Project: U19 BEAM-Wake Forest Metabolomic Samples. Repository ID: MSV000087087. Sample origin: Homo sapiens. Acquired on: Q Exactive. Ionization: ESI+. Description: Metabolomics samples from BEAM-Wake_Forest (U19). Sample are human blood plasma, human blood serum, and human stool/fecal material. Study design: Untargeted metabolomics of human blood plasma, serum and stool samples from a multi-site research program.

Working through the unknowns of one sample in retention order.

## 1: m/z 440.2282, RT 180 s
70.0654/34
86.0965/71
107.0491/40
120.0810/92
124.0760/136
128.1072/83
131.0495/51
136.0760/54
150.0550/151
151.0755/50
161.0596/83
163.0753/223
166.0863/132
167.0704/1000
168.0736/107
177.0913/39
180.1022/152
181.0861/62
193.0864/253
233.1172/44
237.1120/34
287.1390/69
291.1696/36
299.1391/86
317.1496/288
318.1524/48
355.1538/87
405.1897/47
Tentatively 5,5'-Dimethoxysecoisolariciresinol, COc1cc(CC(CO)C(CO)Cc2cc(OC)c(O)c(OC)c2)cc(OC)c1O (C22H30O8, [M+NH4]+).
Candidates for C22H30O8 [M+NH4]+, with the chance of each: 5,5'-Dimethoxysecoisolariciresinol, COc1cc(CC(CO)C(CO)Cc2cc(OC)c(O)c(OC)c2)cc(OC)c1O 0.52; COc1cc(CC(O)C(O)CC(O)CCc2cc(OC)c(O)c(OC)c2)ccc1O 0.04; none of these 0.44
Fragment ions: m/z 107.0491 C7H7O+; m/z 131.0495 C9H7O+; m/z 150.0550 C8H8NO2+; m/z 151.0755 C9H11O2+; m/z 161.0596 C10H9O2+; m/z 163.0753 C10H11O2+; m/z 166.0863 C9H12NO2+; m/z 167.0704 C9H11O3+; m/z 180.1022 C10H14NO2+; m/z 181.0861 C10H13O3+; m/z 193.0864 C11H13O3+; m/z 233.1172 C14H17O3+; m/z 355.1538 C21H23O5+ (CH11NO3 lost)

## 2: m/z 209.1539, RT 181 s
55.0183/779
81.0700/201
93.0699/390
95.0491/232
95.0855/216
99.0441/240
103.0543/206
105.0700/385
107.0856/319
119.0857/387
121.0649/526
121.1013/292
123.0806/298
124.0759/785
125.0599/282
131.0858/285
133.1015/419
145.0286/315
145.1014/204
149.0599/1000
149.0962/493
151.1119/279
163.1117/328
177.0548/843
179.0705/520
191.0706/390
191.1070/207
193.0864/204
Composition C13H21O2+; not identified further.
Fragment ions: m/z 55.0183 C3H3O+ (C10H18O lost); m/z 81.0700 C6H9+ (C7H12O2 lost); m/z 93.0699 C7H9+ (C6H12O2 lost); m/z 95.0491 C6H7O+ (C7H14O lost); m/z 95.0855 C7H11+ (C6H10O2 lost); m/z 99.0441 C5H7O2+ (C8H14 lost); m/z 103.0543 C8H7+ (C5H14O2 lost); m/z 105.0700 C8H9+ (C5H12O2 lost); m/z 107.0856 C8H11+ (C5H10O2 lost); m/z 119.0857 C9H11+ (C4H10O2 lost); m/z 121.0649 C8H9O+ (C5H12O lost); m/z 121.1013 C9H13+ (C4H8O2 lost); m/z 123.0806 C8H11O+ (C5H10O lost); m/z 125.0599 C7H9O2+ (C6H12 lost); m/z 131.0858 C10H11+ (C3H10O2 lost); m/z 133.1015 C10H13+ (C3H8O2 lost); m/z 145.1014 C11H13+ (C2H8O2 lost); m/z 149.0962 C10H13O+ (C3H8O lost); m/z 151.1119 C10H15O+ (C3H6O lost); m/z 163.1117 C11H15O+ (C2H6O lost)

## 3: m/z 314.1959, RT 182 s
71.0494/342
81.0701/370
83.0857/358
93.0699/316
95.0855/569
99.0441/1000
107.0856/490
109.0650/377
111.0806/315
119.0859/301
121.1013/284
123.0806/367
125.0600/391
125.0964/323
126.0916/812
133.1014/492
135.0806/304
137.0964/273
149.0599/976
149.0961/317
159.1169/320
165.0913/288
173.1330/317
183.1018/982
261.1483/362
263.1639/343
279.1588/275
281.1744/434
Ion formula probably C16H28NO5+.
Fragment ions: m/z 71.0494 C4H7O+; m/z 81.0701 C6H9+; m/z 83.0857 C6H11+; m/z 93.0699 C7H9+; m/z 95.0855 C7H11+; m/z 99.0441 C5H7O2+; m/z 107.0856 C8H11+; m/z 109.0650 C7H9O+; m/z 111.0806 C7H11O+; m/z 119.0859 C9H11+ (C7H17NO5 lost); m/z 121.1013 C9H13+ (C7H15NO5 lost); m/z 123.0806 C8H11O+ (C8H17NO4 lost); m/z 125.0600 C7H9O2+ (C9H19NO3 lost); m/z 125.0964 C8H13O+ (C8H15NO4 lost); m/z 133.1014 C10H13+ (C6H15NO5 lost); m/z 135.0806 C9H11O+ (C7H17NO4 lost); m/z 137.0964 C9H13O+ (C7H15NO4 lost); m/z 149.0599 C9H9O2+ (C7H19NO3 lost); m/z 149.0961 C10H13O+ (C6H15NO4 lost); m/z 159.1169 C12H15+ (C4H13NO5 lost); m/z 165.0913 C10H13O2+ (C6H15NO3 lost); m/z 173.1330 C13H17+ (C3H11NO5 lost); m/z 183.1018 C10H15O3+ (C6H13NO2 lost); m/z 261.1483 C16H21O3+ (2 H2O + NH3 lost); m/z 279.1588 C16H23O4+ (H2O + NH3 lost)
